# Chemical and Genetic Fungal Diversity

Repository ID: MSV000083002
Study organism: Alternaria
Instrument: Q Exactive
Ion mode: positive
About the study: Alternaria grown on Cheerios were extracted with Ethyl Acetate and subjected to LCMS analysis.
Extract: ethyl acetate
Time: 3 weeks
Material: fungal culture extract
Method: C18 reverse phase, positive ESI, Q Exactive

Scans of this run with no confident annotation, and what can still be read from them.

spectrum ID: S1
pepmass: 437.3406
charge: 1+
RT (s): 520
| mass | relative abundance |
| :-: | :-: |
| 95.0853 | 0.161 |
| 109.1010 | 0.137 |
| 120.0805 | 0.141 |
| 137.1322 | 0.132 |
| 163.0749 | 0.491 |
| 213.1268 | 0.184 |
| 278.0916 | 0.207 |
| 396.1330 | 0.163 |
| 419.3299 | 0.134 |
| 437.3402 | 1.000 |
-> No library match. No formula scored well. Neutral losses: H2O to 419.3299. Small ions: 137.1322 C10H17+, 120.0805 C8H10N+, 109.1010 C8H13+, 95.0853 C7H11+. Possible markers: 120.0805 (phenylalanine immonium).

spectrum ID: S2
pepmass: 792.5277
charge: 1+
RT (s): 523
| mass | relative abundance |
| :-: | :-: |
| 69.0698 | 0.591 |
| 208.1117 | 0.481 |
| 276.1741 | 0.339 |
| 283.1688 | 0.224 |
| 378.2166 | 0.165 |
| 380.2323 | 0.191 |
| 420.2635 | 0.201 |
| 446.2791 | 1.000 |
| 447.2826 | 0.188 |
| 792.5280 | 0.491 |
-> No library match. No formula scored well. Small ions: 69.0698 C5H9+.

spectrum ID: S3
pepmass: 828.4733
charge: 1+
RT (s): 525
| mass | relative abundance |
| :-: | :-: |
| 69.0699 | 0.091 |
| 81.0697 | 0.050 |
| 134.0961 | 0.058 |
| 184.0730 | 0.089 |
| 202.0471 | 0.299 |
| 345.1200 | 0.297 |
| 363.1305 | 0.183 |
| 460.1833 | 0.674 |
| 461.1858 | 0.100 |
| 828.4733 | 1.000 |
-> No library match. No formula scored well. Small ions: 134.0961 C9H12N+, 81.0697 C6H9+, 69.0699 C5H9+.

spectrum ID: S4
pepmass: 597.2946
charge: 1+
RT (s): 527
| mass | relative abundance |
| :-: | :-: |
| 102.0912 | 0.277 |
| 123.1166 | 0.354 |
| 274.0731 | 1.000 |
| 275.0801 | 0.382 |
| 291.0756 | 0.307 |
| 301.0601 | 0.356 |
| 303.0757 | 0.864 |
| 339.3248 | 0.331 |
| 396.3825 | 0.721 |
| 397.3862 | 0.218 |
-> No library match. No formula scored well. Small ions: 123.1166 C9H15+, 102.0912 C5H12NO+.

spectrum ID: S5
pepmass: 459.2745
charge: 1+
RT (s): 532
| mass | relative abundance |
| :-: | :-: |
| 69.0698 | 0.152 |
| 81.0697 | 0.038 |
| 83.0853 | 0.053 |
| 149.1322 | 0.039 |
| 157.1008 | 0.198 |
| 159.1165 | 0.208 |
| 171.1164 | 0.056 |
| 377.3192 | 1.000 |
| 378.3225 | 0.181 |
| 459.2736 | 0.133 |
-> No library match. No formula scored well. Small ions: 171.1164 C13H15+, 159.1165 C12H15+, 157.1008 C12H13+, 83.0853 C6H11+, 69.0698 C5H9+.

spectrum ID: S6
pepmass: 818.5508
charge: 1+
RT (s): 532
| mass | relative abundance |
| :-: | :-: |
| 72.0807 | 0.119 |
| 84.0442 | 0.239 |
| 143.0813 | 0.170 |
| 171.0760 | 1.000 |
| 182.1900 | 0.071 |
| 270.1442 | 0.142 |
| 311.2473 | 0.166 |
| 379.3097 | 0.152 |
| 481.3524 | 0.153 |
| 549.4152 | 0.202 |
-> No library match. No formula scored well. Small ions: 171.0760 C7H11N2O3+, 143.0813 C6H11N2O2+, 84.0442 C4H6NO+, 72.0807 C4H10N+. Possible markers: 84.0442 (glutamate or glutamine fragment).

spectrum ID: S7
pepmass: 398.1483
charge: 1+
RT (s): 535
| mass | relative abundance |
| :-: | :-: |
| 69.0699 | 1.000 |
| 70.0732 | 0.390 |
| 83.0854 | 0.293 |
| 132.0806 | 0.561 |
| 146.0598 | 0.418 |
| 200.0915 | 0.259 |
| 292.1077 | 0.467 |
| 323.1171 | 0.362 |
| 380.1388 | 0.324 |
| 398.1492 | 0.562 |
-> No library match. Candidate ion formulas, none certain: C15H30NO7P2+, score 0.37. Neutral losses: H2O to 380.1388, C2H5NO2 to 323.1171. Small ions: 132.0806 C9H10N+, 83.0854 C6H11+, 69.0699 C5H9+.

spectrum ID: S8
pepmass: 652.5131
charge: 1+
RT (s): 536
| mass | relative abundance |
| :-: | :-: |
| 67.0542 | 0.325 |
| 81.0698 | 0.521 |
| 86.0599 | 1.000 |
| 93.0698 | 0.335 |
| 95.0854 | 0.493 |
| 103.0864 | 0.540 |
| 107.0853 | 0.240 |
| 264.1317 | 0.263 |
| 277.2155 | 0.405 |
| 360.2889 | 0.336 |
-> Tentative composition C38H70NO7+. This scan alone may not settle the call. Estimated probability 0.73.
Peak assignments: 67.0542 C5H7+; 81.0698 C6H9+; 93.0698 C7H9+; 95.0854 C7H11+; 107.0853 C8H11+; 277.2155 C18H29O2+; 360.2889 C23H38NO2+

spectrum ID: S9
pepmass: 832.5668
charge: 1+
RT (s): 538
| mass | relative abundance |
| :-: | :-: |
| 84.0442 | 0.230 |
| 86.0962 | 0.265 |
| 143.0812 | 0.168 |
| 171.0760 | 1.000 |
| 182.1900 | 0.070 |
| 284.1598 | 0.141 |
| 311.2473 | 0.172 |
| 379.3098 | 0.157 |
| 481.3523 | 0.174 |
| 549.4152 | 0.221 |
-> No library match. No formula scored well. Small ions: 171.0760 C7H11N2O3+, 143.0812 C6H11N2O2+, 86.0962 C5H12N+, 84.0442 C4H6NO+. Possible markers: 84.0442 (glutamate or glutamine fragment).

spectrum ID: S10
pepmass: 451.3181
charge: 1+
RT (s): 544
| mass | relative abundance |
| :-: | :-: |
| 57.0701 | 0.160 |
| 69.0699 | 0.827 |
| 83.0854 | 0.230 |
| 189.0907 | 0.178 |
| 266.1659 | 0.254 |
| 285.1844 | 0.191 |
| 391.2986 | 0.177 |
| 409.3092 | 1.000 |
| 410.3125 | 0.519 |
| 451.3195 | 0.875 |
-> Tentative composition C30H43O3+. This scan alone may not settle the call. Estimated probability 0.52.
Peak assignments: 57.0701 C4H9+; 69.0699 C5H9+; 83.0854 C6H11+; 189.0907 C12H13O2+; 266.1659 C19H22O+•; 285.1844 C19H25O2+ loss of C11H18O; 391.2986 C28H39O+ loss of C2H4O2; 409.3092 C28H41O2+ loss of C2H2O; 451.3195 C30H43O3+ precursor

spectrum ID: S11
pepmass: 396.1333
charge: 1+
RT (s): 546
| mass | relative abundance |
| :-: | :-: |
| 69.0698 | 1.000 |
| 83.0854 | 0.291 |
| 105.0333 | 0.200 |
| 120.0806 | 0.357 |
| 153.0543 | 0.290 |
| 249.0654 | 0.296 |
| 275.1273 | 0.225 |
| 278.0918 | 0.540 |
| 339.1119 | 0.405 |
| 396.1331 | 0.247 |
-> Ion formula C24H18N3O3+; adduct and structure open. Class: Pyrimidodiazepines. Estimated probability 1.00.
Peak assignments: 105.0333 C7H5O+; 120.0806 C8H10N+; 153.0543 C8H9O3+; 249.0654 C15H9N2O2+ loss of C9H9NO; 278.0918 C16H12N3O2+ loss of C8H6O; 339.1119 C22H15N2O2+ loss of C2H3NO; 396.1331 C24H18N3O3+ precursor

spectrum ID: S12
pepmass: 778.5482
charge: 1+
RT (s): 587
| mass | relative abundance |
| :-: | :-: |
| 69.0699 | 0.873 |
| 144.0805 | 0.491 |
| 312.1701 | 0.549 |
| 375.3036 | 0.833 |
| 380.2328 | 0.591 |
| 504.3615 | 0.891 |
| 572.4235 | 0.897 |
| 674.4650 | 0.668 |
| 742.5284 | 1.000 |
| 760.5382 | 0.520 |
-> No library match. No formula scored well. Neutral losses: H2O to 760.5382, 2 H2O to 742.5284. Small ions: 144.0805 C10H10N+, 69.0699 C5H9+.

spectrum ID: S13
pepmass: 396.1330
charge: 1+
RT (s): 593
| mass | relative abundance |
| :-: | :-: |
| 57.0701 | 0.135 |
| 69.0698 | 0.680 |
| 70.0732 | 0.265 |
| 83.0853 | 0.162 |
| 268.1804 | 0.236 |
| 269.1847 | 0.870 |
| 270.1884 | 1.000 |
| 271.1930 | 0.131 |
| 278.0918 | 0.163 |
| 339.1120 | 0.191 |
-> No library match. No formula scored well. Small ions: 83.0853 C6H11+, 69.0698 C5H9+, 57.0701 C4H9+.

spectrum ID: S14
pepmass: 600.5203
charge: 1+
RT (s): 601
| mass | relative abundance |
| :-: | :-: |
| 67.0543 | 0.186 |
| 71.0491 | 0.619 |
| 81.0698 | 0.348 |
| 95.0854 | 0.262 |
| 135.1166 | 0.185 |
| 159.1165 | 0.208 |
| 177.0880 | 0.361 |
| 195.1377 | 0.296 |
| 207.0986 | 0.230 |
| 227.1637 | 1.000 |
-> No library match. No formula scored well. Small ions: 159.1165 C12H15+, 135.1166 C10H15+, 95.0854 C7H11+, 81.0698 C6H9+, 71.0491 C4H7O+, 67.0543 C5H7+.

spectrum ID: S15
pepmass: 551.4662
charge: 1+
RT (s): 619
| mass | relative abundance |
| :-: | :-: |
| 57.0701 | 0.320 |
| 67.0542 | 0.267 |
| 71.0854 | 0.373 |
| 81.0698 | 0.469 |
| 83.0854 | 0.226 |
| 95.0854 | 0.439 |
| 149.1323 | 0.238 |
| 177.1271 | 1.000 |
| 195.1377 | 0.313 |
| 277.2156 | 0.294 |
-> Tentative composition C34H63O5+. Estimated probability 0.69.
Peak assignments: 57.0701 C4H9+; 67.0542 C5H7+; 71.0854 C5H11+; 81.0698 C6H9+; 83.0854 C6H11+; 95.0854 C7H11+; 149.1323 C11H17+; 177.1271 C12H17O+; 195.1377 C12H19O2+; 277.2156 C18H29O2+

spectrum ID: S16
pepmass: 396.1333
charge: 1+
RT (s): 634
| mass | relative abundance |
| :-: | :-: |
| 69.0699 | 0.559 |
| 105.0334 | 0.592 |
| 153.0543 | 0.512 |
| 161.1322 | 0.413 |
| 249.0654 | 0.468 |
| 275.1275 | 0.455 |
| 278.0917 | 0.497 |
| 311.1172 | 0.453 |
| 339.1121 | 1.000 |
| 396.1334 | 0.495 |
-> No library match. Candidate ion formulas, none certain: C24H18N3O3+, score 0.78. Top candidate: [M+H]+ of C24H17N3O3. If C24H18N3O3+: main product ions: 339.1121 C22H15N2O2+, 311.1172 C21H15N2O+, 278.0917 C16H12N3O2+, 249.0654 C15H9N2O2+, 153.0543 C8H9O3+, 105.0334 C7H5O+.

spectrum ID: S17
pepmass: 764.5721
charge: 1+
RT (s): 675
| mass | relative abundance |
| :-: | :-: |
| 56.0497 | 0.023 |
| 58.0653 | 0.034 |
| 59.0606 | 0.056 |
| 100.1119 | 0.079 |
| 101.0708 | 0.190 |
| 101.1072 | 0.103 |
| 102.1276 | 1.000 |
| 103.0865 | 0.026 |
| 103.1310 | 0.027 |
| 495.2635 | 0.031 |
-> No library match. No formula scored well. Small ions: 102.1276 C6H16N+, 101.1072 C5H13N2+, 101.0708 C4H9N2O+, 100.1119 C6H14N+, 59.0606 C2H7N2+.
